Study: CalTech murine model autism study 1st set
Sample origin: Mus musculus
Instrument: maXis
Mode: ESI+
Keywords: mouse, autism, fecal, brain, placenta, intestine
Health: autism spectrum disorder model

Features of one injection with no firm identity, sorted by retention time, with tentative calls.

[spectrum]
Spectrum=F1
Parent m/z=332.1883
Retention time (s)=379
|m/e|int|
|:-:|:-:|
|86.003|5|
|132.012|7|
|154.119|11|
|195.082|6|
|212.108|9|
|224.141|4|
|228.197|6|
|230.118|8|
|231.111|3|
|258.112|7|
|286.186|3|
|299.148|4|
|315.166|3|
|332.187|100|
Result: Unknown.

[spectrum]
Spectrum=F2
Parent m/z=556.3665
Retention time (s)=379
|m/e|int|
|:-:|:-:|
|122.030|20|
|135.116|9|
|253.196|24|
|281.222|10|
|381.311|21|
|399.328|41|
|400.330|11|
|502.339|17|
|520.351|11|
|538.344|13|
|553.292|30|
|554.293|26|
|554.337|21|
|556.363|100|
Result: The ion is C30H54NO6S+. This scan alone may not settle the call.

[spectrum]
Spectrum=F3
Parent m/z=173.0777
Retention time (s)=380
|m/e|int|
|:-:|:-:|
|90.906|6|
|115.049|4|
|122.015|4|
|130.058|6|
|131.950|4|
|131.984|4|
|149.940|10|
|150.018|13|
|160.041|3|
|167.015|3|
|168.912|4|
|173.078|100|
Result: Best ion formula, uncertain: C6H14NaO4+. The call may need more than this one scan.

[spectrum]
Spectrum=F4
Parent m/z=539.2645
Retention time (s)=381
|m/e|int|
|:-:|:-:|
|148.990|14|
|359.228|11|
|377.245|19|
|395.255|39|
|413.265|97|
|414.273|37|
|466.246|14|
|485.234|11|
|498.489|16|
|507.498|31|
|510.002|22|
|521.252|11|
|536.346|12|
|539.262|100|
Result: Losses from the precursor: H2O to 521.252, 3 H2O to 485.234. Best ion formula, uncertain: C26H44NaO8S+.

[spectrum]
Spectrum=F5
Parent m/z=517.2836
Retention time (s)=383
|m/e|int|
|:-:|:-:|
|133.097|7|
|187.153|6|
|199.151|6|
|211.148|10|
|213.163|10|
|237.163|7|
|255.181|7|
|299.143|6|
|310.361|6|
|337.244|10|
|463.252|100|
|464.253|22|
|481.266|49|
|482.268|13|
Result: Losses from the precursor: 3 H2O to 463.252. The ion is C26H45O8S+. This scan alone may not settle the call.

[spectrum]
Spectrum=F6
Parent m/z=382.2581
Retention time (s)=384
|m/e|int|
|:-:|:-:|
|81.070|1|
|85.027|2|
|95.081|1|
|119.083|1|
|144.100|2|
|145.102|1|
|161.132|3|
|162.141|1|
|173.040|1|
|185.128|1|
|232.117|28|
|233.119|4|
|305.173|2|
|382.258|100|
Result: Best ion formula, uncertain: C21H36NO5+. This scan alone may not settle the call.

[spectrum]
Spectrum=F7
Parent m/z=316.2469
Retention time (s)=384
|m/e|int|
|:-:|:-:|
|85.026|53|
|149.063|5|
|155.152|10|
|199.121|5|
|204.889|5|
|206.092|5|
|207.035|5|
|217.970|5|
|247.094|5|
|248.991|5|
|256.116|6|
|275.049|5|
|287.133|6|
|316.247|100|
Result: Best ion formula, uncertain: C17H34NO4+.

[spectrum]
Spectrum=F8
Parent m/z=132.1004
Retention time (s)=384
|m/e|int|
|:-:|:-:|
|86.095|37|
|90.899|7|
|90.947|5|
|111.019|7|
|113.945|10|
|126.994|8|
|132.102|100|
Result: Losses from the precursor: CH2O2 to 86.095. Best ion formula, uncertain: C6H14NO2+. This scan alone may not settle the call.
